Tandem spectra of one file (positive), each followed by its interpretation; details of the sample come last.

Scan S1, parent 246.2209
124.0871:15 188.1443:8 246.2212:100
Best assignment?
Composition C17H28N+; not identified further. This scan alone may not settle the call. RT = 8.9 min

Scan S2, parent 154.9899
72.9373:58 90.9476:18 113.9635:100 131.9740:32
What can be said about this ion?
Likely inorganic or metal-containing ion. RT = 9.0 min

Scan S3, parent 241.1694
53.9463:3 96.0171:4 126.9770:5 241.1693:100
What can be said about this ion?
Best ion formula, uncertain: C16H21N2+. RT = 8.9 min

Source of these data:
Sample origin: Rattus
Acquired on: Q Exactive
Preparation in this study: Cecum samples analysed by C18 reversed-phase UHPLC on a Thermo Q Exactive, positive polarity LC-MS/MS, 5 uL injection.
Sample metadata: method: C18 reversed-phase UHPLC, Q Exactive, positive mode; material: cecum
Project: SEED - Rat Cecum
Accession: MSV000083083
